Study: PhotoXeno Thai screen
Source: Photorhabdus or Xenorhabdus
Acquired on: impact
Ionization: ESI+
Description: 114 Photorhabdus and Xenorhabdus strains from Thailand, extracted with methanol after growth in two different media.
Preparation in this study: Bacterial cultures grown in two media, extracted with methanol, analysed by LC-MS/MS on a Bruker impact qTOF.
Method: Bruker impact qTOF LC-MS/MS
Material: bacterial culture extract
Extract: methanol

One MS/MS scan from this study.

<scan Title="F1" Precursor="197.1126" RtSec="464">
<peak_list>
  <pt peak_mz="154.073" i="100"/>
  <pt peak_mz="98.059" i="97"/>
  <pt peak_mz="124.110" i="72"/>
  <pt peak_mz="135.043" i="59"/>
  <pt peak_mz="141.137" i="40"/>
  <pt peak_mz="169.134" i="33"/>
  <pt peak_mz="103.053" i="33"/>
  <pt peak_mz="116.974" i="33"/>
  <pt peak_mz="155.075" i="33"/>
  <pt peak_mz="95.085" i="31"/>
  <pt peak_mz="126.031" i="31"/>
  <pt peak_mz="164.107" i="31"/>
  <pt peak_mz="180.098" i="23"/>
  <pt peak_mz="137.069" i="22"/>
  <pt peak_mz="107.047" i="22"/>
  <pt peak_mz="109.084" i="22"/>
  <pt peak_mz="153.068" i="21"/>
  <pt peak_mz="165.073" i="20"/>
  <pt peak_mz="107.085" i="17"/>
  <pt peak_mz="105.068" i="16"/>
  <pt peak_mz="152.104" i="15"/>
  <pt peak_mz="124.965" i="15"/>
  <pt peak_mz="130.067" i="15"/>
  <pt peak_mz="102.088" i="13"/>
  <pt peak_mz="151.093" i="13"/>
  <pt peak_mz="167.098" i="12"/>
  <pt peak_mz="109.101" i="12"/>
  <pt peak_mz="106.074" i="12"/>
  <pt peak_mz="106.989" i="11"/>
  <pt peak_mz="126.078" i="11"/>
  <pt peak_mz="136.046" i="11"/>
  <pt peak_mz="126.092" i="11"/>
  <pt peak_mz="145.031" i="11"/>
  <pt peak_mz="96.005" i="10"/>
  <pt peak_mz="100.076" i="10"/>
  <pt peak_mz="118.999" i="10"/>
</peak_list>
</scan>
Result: Fragments with one fitting formula: 95.085 C7H11+. No formula scored well. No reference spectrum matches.
